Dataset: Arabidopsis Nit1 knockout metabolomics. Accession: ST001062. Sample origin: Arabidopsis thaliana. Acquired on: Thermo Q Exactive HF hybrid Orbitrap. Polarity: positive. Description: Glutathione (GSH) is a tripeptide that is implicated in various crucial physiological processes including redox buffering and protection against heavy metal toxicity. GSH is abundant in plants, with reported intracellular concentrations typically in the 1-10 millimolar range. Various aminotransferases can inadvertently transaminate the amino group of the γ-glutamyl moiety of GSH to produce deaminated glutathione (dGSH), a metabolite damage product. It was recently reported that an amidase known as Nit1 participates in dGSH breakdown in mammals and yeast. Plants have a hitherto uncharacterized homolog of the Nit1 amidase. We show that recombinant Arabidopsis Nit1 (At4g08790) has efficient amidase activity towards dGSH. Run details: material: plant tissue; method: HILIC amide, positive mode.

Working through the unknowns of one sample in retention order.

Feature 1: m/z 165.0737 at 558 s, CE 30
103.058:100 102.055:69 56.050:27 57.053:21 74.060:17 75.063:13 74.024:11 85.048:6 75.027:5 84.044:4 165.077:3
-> By mass alone: 74.060 C3H8NO+, 56.050 C3H6N+. Formula: undetermined. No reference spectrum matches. The spectrum may be mixed.

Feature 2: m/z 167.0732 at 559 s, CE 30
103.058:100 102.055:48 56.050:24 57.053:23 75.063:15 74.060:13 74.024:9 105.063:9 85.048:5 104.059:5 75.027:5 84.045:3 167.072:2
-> Formula: undetermined. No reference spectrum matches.

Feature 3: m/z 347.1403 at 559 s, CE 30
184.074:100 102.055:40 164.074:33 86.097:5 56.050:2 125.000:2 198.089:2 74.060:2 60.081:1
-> By mass alone: 102.055 C4H8NO2+, 86.097 C5H12N+. Formula: undetermined. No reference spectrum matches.

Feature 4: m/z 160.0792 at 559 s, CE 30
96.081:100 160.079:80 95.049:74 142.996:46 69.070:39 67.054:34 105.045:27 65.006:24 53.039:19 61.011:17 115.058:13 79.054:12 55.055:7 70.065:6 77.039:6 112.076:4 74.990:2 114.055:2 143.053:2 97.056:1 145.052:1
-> Tentatively 6-methylsulfinylhexanenitrile, C[S+]([O-])CCCCCC#N (C7H13NOS, [M+H]+).
Assigned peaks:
- 53.039 = C4H5+ loss of C3H9NOS
- 55.055 = C4H7+ loss of C3H7NOS
- 61.011 = C2H5S+ loss of C5H9NO
- 65.006 = CH5OS+ loss of C6H9N
- 67.054 = C5H7+ loss of C2H7NOS
- 69.070 = C5H9+ loss of C2H5NOS
- 70.065 = C4H8N+ loss of C3H6OS
- 77.039 = C6H5+ loss of CH9NOS
- 79.054 = C6H7+ loss of CH7NOS
- 95.049 = C6H7O+ loss of CH7NS
- 96.081 = C6H10N+ loss of CH4OS
- 115.058 = C6H11S+ loss of CH3NO
- 160.079 = C7H14NOS+ precursor
Structure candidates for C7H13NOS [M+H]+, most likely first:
- 6-methylsulfinylhexanenitrile, C[S+]([O-])CCCCCC#N: 0.52
- 6-(methylthio)hexanenitrile oxide, CSCCCCCC#[N+][O-]: 0.07
- not listed: 0.41

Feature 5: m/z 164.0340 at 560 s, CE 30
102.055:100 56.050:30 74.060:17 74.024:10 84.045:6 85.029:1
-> By mass alone: 102.055 C4H8NO2+, 84.045 C4H6NO+, 56.050 C3H6N+. Formula: undetermined. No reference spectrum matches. The spectrum may be mixed.

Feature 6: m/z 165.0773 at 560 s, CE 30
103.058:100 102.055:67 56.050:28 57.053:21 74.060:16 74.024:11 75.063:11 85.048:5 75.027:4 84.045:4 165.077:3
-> By mass alone: 102.055 C4H8NO2+, 74.060 C3H8NO+, 56.050 C3H6N+. Formula: undetermined. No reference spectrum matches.

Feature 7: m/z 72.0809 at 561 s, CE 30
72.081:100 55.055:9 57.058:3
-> Composition C4H10N+; not identified further. May be an in-source fragment.
Assigned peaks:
- 55.055 = C4H7+ loss of NH3
- 72.081 = C4H10N+ precursor

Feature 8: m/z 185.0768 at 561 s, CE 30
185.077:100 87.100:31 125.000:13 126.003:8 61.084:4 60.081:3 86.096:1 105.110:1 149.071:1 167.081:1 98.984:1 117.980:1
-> Composition C5H15NO4P+; not identified further. The selected precursor is its M+1 isotope peak.
